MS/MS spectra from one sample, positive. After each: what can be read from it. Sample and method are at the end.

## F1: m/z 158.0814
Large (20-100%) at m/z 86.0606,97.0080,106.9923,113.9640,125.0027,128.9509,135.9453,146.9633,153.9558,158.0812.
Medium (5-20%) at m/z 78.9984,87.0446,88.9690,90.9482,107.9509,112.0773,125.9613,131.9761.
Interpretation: The ion is C7H12NO3+. This ion alone may not settle the call. Some main peaks are unassigned, so the spectrum may be mixed. RT 3.0 min.

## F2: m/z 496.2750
Large (20-100%) at m/z 81.0705 [C6H9+],85.0298,127.0407,137.1325 [C10H17+],145.0496 [C6H9O4+].
Medium (5-20%) at m/z 82.0743,95.0869,97.0297,127.0310,163.0619,249.1504,411.1770.
Small (0-5%) at m/z 79.0553 [C6H7+],89.0607 [C4H9O2+],109.0294,138.1375.
Interpretation: Ion formula probably C22H42NO11+. This ion alone may not settle the call. (p = 0.88). RT 3.0 min.

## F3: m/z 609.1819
Large (20-100%) at m/z 299.0547 [C16H11O6+],315.0495,339.0862 [C19H15O6+],367.0809 [C20H15O7+],395.0759,396.0792,413.0863 [C21H17O9+ (loss of C7H16O6)],427.1020 [C22H19O9+ (loss of C6H14O6)],431.0968 [C21H19O10+ (loss of C7H14O5)].
Medium (5-20%) at m/z 85.0289 [C4H5O2+],287.0547 [C15H11O6+],300.0581,316.0530,329.0652,368.0843,409.0916,414.0898,445.1125 [C22H21O10+ (loss of C6H12O5)].
Interpretation: The ion is C28H33O15+. (p = 0.99). RT 3.0 min.

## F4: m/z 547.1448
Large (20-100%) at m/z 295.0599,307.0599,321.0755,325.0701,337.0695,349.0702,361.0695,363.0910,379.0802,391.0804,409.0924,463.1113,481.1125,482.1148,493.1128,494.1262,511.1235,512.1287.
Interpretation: The ion is C26H27O13+. RT 3.1 min.

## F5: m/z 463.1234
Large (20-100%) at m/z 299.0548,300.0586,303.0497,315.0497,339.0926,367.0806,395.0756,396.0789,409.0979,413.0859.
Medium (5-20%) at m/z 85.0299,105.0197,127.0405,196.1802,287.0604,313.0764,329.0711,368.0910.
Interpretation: The ion is C22H23O11+. RT 3.1 min.

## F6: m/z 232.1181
Large (20-100%) at m/z 87.0446 [C4H7O2+ (loss of C6H11NO3)],172.0968 [C8H14NO3+ (loss of C2H4O2)].
Medium (5-20%) at m/z 86.0615,88.0479,158.0816 [C7H12NO3+ (loss of C3H6O2)].
Small (0-5%) at m/z 130.0865,173.1024.
Interpretation: [M+H]+ of C10H17NO5; best candidate, uncertain: 2-[acetyl(2-acetyloxyethyl)amino]ethyl acetate, CC(=O)OCCN(CCOC(C)=O)C(C)=O. (p = 0.52). RT 3.1 min.
Chance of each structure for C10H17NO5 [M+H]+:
- 0.52 2-[acetyl(2-acetyloxyethyl)amino]ethyl acetate, CC(=O)OCCN(CCOC(C)=O)C(C)=O
- 0.48 not listed

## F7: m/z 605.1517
Large (20-100%) at m/z 85.0290 [C4H5O2+],129.0549 [C6H9O3+],157.0495 [C7H9O4+],299.0548 [C16H11O6+],329.0646,353.0653 [C19H13O7+],367.0814 [C20H15O7+],369.0589,379.0820 [C21H15O7+],395.0766 [C21H15O8+],397.0993 [C14H21O13+],413.0866 [C21H17O9+ (loss of C7H12O6)],414.0901,431.0967.
Medium (5-20%) at m/z 111.0456,287.0604,325.0760,461.1192.
Interpretation: Likely formula C28H28O15 ([M+H]+, ion C28H29O15+). (p = 0.78). RT 3.1 min.

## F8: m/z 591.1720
Large (20-100%) at m/z 85.0291 [C4H5O2+],313.0703,341.0654 [C18H13O7+],343.0815 [C18H15O7+],353.1078 [C13H21O11+],359.0781 [C18H15O8+],381.0963,383.0746,409.0919 [C22H17O8+ (loss of C6H14O6)],427.1019 [C22H19O9+ (loss of C6H12O5)],428.1040,445.1142 [C22H21O10+ (loss of C6H10O4)].
Medium (5-20%) at m/z 329.0708,337.0773 [C12H17O11+],339.0548,357.0628,367.0808,410.0951.
Interpretation: Likely formula C28H30O14 ([M+H]+, ion C28H31O14+). (p = 0.95). RT 3.1 min.
Chance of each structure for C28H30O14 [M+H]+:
- 0.13 COc1cc(-c2cc(=O)c3c(O)c(C4OC(C)C(O)C(=O)C4OC4OC(C)C(O)C(O)C4O)c(O)cc3o2)ccc1O (in silico)
- 0.87 not listed

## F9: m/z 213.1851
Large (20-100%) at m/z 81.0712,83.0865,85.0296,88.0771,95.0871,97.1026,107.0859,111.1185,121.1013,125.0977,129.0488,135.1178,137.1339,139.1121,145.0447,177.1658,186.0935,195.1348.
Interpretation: The ion is C13H25O2+. This scan alone may not settle the call. RT 3.1 min.

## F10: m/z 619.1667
Large (20-100%) at m/z 89.0612,129.0547 [C6H9O3+],161.0597 [C10H9O2+],193.0865 [C11H13O3+],287.0599,299.0547 [C16H11O6+],329.0713 [C10H17O12+],367.0886 [C13H19O12+],369.0596,395.0756,413.0851,414.0975,431.0970 [C21H19O10+ (loss of C8H12O5)].
Medium (5-20%) at m/z 133.0665,300.0629 [C16H12O6+•],323.0594,339.0930 [C12H19O11+],432.1054 [C21H20O10+•].
Interpretation: Ion formula probably C29H31O15+. This ion alone may not settle the call. (p = 0.89). RT 3.1 min.

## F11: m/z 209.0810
Large (20-100%) at m/z 84.9611,93.0349,106.0417 [C7H6O+•],121.0650 [C8H9O+ (loss of C3H4O3)],149.0597 [C9H9O2+ (loss of C2H4O2)],153.0929,177.0545 [C10H9O3+ (loss of CH4O)].
Medium (5-20%) at m/z 91.0556,93.0712,95.0503 [C6H7O+ (loss of C5H6O3)],107.0506,125.0612,143.9985,150.0647,181.0872 [C10H13O3+ (loss of CO)],191.1445,192.1047,209.0834 [C11H13O4+ precursor].
Interpretation: The ion is C11H13O4+. This scan alone may not settle the call. (p = 0.98). RT 3.1 min.

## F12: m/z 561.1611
Large (20-100%) at m/z 85.0291 [C4H5O2+],283.0598,295.0653,313.0712 [C17H13O6+],323.0969 [C12H19O10+],337.0713 [C19H13O6+],351.0860 [C20H15O6+],379.0802,397.0923 [C21H17O8+ (loss of C6H12O5)],405.1032 [C16H21O12+ (loss of C11H8O)],415.1025 [C21H19O9+ (loss of C6H10O4)],417.1231,507.1389.
Medium (5-20%) at m/z 307.0642,309.0792,380.0898 [C21H16O7+•],398.1008 [C21H18O8+•],416.1106 [C21H20O9+•].
Interpretation: The ion is C27H29O13+. (p = 1.00). RT 3.1 min.

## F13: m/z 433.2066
Large (20-100%) at m/z 155.0704 [C8H11O3+],173.0809 [C8H13O4+],433.2070 [C20H33O10+ precursor].
Medium (5-20%) at m/z 83.0505,89.0611,111.0446 [C6H7O2+],123.1184,133.0879,156.0758,202.1106,217.1069 [C10H17O5+],389.1801.
Small (0-5%) at m/z 129.0555.
Interpretation: Likely formula C20H32O10 ([M+H]+, ion C20H33O10+). This scan alone may not settle the call. (p = 0.71). RT 3.1 min.
Chance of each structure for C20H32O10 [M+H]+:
- 0.21 1,4,7,14,17,20-hexaoxacyclohexacosane-8,13,21,26-tetrone, O=C1CCCCC(=O)OCCOCCOC(=O)CCCCC(=O)OCCOCCO1
- 0.79 not listed

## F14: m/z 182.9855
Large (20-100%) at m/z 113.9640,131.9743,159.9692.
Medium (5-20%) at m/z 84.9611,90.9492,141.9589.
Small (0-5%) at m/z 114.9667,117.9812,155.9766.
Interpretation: Likely inorganic or metal-containing ion. (p = 0.80). RT 3.2 min.

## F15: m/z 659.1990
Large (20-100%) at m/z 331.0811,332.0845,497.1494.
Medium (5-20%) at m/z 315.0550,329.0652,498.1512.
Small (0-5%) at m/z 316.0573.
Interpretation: Candidate ion formulas, none certain: C33H31N4O11+ (score 0.10, explains 97%). RT 3.2 min.

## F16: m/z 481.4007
Large (20-100%) at m/z 140.1434 [C9H18N+],481.3997 [C28H53N2O4+ precursor].
Medium (5-20%) at m/z 81.0709 [C6H9+],84.0821,89.0612,123.1184,133.0874,342.2705.
Small (0-5%) at m/z 85.0298,87.0456,114.0926,141.1484,235.1735,302.0767,319.0667,390.2461,439.2384,475.0494.
Interpretation: Likely formula C28H52N2O4 ([M+H]+, ion C28H53N2O4+). This scan alone may not settle the call. (p = 0.92). RT 3.2 min.
Chance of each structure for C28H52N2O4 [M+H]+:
- 0.14 Bis(2,2,6,6-tetramethyl-4-piperidyl)sebacate, CC1(C)CC(OC(=O)CCCCCCCCC(=O)OC2CC(C)(C)NC(C)(C)C2)CC(C)(C)N1
- 0.04 CC1(C)CC(OC(=O)C(CCCCCCCC(=O)O)C2CC(C)(C)NC(C)(C)C2)CC(C)(C)N1
- 0.03 bis(2,2,4,6-tetramethylpiperidin-4-yl) decanedioate, CC1CC(C)(OC(=O)CCCCCCCCC(=O)OC2(C)CC(C)NC(C)(C)C2)CC(C)(C)N1
- 0.03 bis(2,2,6,6-tetramethylpiperidin-3-yl) decanedioate, CC1(C)CCC(OC(=O)CCCCCCCCC(=O)OC2CCC(C)(C)NC2(C)C)C(C)(C)N1
- 0.76 not listed

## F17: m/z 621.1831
Large (20-100%) at m/z 129.0548 [C6H9O3+],287.0550 [C15H11O6+],299.0553 [C16H11O6+],329.0654 [C17H13O7+],353.0655 [C19H13O7+],354.0689,379.0810 [C21H15O7+],397.0916 [C21H17O8+],398.0941,415.1016,433.1128 [C21H21O10+ (loss of C8H12O5)],434.1149.
Medium (5-20%) at m/z 83.0499 [C5H7O+],111.0456,300.0580,325.0709 [C18H13O6+],330.0685,380.0917.
Interpretation: Tentatively CC(=O)OC1C(OC2C(c3c(O)cc4oc(-c5ccc(O)cc5)cc(=O)c4c3O)OC(CO)C(O)C2O)OC(C)C(O)C1O or a related isomer (C29H32O15, [M+H]+). (p = 0.50). RT 3.2 min.

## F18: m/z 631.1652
Large (20-100%) at m/z 315.0855 [C15H16NaO6+],469.1125 [C22H22NaO10+ (loss of C6H10O5)],470.1165,631.1633 [C28H32NaO15+ precursor].
Medium (5-20%) at m/z 85.0289 [C4H5O2+],155.0345 [C7H7O4+],315.0527,316.0948,349.0306,423.0715,435.0765,453.0778,454.0841,471.1267 [C22H24NaO10+ (loss of C6H8O5)],599.1401 [C27H28NaO14+ (loss of CH4O)].
Small (0-5%) at m/z 321.0432 [C9H14NaO11+],333.0433 [C10H14NaO11+],469.0488.
Interpretation: Likely formula C28H32O15 ([M+Na]+, ion C28H32NaO15+). This scan alone may not settle the call. (p = 0.86). RT 3.2 min.

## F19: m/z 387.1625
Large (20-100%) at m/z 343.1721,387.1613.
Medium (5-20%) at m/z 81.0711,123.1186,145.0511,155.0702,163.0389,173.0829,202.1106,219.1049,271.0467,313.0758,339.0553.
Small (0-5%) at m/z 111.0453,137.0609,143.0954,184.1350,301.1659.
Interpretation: The ion is C16H28NaO9+. This ion alone may not settle the call. RT 3.2 min.

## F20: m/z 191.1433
Large (20-100%) at m/z 87.0446,105.0703 [C8H9+ (loss of C5H10O)],107.0859 [C8H11+ (loss of C5H8O)],109.0651 [C7H9O+ (loss of C6H10)],109.1015 [C8H13+ (loss of C5H6O)],121.1015 [C9H13+ (loss of C4H6O)],123.0807 [C8H11O+ (loss of C5H8)],130.0864,131.0879,133.1014 [C10H13+ (loss of C3H6O)],135.0806 [C9H11O+ (loss of C4H8)],173.1325 [C13H17+ (loss of H2O)],191.1431 [C13H19O+ precursor].
Medium (5-20%) at m/z 133.0648 [C9H9O+ (loss of C4H10)],139.9823,147.1169 [C11H15+ (loss of C2H4O)],161.0598,167.9796.
Interpretation: The ion is C13H19O+. (p = 1.00). RT 3.3 min.
Chance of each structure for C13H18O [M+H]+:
- 0.32 4-(2,6,6-trimethylcyclohex-2-en-1-ylidene)but-3-en-2-one, CC(=O)C=C=C1C(C)=CCCC1(C)C
- 0.07 4-[(E)-but-2-enylidene]-3,5,5-trimethylcyclohex-2-en-1-one, CC=CC=C1C(C)=CC(=O)CC1(C)C
- 0.61 not listed

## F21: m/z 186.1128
Large (20-100%) at m/z 84.0450 [C4H6NO+ (loss of C5H10O2)],87.0446 [C4H7O2+ (loss of C5H9NO)],88.0221,101.0601 [C5H9O2+ (loss of C4H7NO)],163.1147,186.1123 [C9H16NO3+ precursor].
Medium (5-20%) at m/z 79.0224,81.0713,83.0870,84.9603,85.0298,86.0606 [C4H8NO+ (loss of C5H8O2)],93.0372,123.1171,123.9454,155.0724,163.9426,181.9534.
Interpretation: Ion formula probably C9H16NO3+. (p = 0.78). RT 3.3 min.

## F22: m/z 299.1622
Large (20-100%) at m/z 83.0861 [C6H11+],101.0966 [C6H13O+ (loss of C6H15O5P)],199.0730 [C6H16O5P+ (loss of C6H12O)],299.1616 [C12H28O6P+ precursor].
Medium (5-20%) at m/z 81.0713,98.9847 [H4O4P+],123.1185,143.0105 [C2H8O5P+ (loss of C10H20O)],200.0766,202.1107.
Small (0-5%) at m/z 125.0013,145.0508.
Interpretation: [M+H]+ of C12H27O6P, probably Bis(2-butoxyethyl) hydrogen phosphate, CCCCOCCOP(=O)(O)OCCOCCCC. (p = 0.77). RT 3.3 min.
Chance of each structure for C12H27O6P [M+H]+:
- 0.77 Bis(2-butoxyethyl) hydrogen phosphate, CCCCOCCOP(=O)(O)OCCOCCCC
- 0.23 not listed

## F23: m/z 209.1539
Large (20-100%) at m/z 109.0651 [C7H9O+ (loss of C6H12O)],135.0806 [C9H11O+ (loss of C4H10O)],191.1431 [C13H19O+ (loss of H2O)].
Medium (5-20%) at m/z 93.0713,95.0870,107.0871,109.1016 [C8H13+ (loss of C5H8O2)],110.0686,121.0652 [C8H9O+ (loss of C5H12O)],123.0808 [C8H11O+ (loss of C5H10O)],131.0860 [C10H11+ (loss of C3H10O2)],149.0602,151.1115 [C10H15O+ (loss of C3H6O)],153.0930,173.1329 [C13H17+ (loss of 2 H2O)],192.1496,209.1539 [C13H21O2+ precursor].
Small (0-5%) at m/z 121.1028.
Interpretation: Likely formula C13H20O2 ([M+H]+, ion C13H21O2+). (p = 0.85). RT 3.3 min.

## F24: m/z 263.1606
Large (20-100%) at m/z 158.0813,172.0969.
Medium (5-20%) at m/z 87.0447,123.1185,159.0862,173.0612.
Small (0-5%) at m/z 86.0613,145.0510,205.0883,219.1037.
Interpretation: Precursor loses C3H9NO2 to 172.0969. Low-mass fragments fit 158.0813 C7H12NO3+, 87.0447 C4H7O2+. Candidate ion formulas, none certain: C11H23N2O5+ (score 0.14, explains 44%). RT 3.3 min.

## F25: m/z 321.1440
Large (20-100%) at m/z 81.0713,123.1172 [C9H15+ (loss of C3H12NaO6P)],143.0941,145.0512,146.9819 [C2H5NaO4P+ (loss of C10H22O2)],202.1105,203.0471,321.1430 [C12H27NaO6P+ precursor].
Medium (5-20%) at m/z 84.0819,102.0923,161.0610,184.1351,198.9693,217.1088,221.0582,243.1507,281.0492,299.0607.
Interpretation: [M+Na]+ of C12H27O6P, probably Bis(2-butoxyethyl) hydrogen phosphate, CCCCOCCOP(=O)(O)OCCOCCCC. (p = 0.74). RT 3.3 min.
Chance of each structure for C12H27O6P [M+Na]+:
- 0.74 Bis(2-butoxyethyl) hydrogen phosphate, CCCCOCCOP(=O)(O)OCCOCCCC
- 0.26 not listed

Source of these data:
Organism or sample type: Zea mays
Mass spectrometer: Q-Exactive
Sample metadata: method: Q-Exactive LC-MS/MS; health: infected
Dataset: 3D-Maize I
Accession: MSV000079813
